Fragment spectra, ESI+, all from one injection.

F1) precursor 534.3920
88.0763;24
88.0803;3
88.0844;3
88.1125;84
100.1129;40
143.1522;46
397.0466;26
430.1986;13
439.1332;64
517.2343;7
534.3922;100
Fragments with one fitting formula: 100.1129 C6H14N+, 88.1125 C5H14N+, 88.0763 C4H10NO+. RT = 3.7 min

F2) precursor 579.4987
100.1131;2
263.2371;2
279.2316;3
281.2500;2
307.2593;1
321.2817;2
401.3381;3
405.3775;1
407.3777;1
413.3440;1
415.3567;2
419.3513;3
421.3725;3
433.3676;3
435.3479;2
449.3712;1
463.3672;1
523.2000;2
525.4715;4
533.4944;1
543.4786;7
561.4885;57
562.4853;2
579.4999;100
Ion formula probably C36H67O5+. A better scan would help confirm this. (p = 0.90). RT = 3.8 min.
Fragment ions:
279.2316: C18H31O2+
419.3513: C27H47O3+
433.3676: C28H49O3+
543.4786: C36H63O3+
561.4885: C36H65O4+
579.4999: C36H67O5+ (precursor)
Structure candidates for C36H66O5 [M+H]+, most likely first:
CCCCCCC(O)CC=CCCCCCCCC(=O)OC(=O)CCCCCCCC=CCC(O)CCCCCC: 0.08
something else: 0.92

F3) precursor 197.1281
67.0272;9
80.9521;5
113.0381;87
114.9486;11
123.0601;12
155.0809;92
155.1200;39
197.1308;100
Precursor loses C3H6 to 155.0809. RT = 3.8 min

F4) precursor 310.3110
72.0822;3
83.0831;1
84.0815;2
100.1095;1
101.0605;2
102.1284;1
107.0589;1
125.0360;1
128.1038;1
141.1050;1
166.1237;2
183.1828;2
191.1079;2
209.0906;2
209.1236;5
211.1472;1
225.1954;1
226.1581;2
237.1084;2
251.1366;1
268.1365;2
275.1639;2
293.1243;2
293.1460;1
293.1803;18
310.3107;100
Ion formula probably C20H40NO+. May be an in-source fragment. RT = 3.8 min

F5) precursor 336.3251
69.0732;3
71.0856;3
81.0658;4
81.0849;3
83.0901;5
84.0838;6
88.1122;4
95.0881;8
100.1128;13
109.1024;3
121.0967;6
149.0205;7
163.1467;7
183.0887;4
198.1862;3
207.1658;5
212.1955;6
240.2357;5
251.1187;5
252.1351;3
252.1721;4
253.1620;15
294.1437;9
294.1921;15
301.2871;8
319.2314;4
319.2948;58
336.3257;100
Ion formula C22H42NO+; adduct and structure open. A better scan would help confirm this. RT = 3.8 min

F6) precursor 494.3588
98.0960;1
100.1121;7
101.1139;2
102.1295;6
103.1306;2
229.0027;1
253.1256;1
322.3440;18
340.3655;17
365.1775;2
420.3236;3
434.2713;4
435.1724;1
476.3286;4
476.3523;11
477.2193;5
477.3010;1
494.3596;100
Ion formula probably C25H53NO6P+. RT = 3.8 min

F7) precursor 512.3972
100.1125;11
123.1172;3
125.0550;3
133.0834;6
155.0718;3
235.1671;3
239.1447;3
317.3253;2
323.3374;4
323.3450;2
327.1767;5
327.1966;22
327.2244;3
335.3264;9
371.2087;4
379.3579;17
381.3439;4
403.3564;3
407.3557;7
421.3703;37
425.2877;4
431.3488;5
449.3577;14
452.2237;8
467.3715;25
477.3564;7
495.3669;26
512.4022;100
Fragments with one fitting formula: 123.1172 C9H15+, 100.1125 C6H14N+. RT = 3.8 min

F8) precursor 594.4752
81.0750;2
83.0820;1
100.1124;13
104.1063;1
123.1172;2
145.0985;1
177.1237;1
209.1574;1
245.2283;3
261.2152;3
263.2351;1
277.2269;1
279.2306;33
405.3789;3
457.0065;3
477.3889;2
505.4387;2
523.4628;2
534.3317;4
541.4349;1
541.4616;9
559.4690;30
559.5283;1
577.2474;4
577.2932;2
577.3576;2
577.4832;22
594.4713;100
Fragments with one fitting formula: 123.1172 C9H15+, 100.1124 C6H14N+. RT = 3.8 min

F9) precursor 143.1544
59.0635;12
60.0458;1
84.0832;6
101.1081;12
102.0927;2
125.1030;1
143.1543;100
Likely formula C8H18N2 ([M+H]+, ion C8H19N2+). RT = 3.8 min

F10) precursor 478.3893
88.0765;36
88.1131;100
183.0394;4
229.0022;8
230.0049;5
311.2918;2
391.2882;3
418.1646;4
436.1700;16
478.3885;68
Ion formula probably C29H52NO4+. Class: Steroids and steroid derivatives. A better scan would help confirm this. (p = 0.84). RT = 3.9 min.
Fragment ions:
88.0765: C4H10NO+
88.1131: C5H14N+
478.3885: C29H52NO4+ (precursor)

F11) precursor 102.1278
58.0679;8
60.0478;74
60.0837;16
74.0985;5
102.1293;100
Ion formula probably C6H16N+. RT = 3.9 min

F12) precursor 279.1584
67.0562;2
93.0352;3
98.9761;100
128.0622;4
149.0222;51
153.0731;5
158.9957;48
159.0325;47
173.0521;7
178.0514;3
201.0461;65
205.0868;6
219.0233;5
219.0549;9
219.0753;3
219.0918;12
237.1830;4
Ion formula probably C16H23O4+. May be an in-source fragment. Some main peaks are unassigned, so the spectrum may be mixed. RT = 3.9 min

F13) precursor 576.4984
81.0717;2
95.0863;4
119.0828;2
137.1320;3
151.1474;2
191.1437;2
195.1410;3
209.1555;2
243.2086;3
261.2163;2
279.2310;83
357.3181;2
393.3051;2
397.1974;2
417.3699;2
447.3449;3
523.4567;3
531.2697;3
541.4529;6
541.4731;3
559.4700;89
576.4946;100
Candidate ion formulas, none certain: C36H66NO4+ (score 0.92, explains 56%). The first would be C36H62O4 as [M+NH4]+. If C36H66NO4+: fragment formulas: 559.4700 C36H63O4+, 279.2310 C18H31O2+, 95.0863 C7H11+. RT = 3.9 min

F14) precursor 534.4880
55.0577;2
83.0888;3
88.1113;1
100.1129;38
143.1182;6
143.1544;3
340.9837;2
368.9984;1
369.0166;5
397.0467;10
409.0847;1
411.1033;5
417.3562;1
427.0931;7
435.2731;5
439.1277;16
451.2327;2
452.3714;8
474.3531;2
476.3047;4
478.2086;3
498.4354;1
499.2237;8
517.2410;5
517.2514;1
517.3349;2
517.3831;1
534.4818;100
Fragments with one fitting formula: 143.1544 C8H19N2+, 143.1182 C7H15N2O+, 100.1129 C6H14N+. RT = 4.0 min

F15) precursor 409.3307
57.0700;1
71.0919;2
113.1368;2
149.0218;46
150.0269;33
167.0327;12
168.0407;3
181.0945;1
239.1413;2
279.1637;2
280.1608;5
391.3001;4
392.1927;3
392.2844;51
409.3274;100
Ion formula probably C23H46NaO4+. This ion alone may not settle the call. RT = 4.0 min

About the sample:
Source: Homo sapiens
Study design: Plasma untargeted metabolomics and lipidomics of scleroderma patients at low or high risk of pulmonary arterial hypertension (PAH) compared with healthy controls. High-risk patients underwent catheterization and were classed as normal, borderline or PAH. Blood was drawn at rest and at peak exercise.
Sample: material: plasma; clinical group: healthy control; method: reversed-phase LC-MS, positive mode, QTOF; treatment: rest
Data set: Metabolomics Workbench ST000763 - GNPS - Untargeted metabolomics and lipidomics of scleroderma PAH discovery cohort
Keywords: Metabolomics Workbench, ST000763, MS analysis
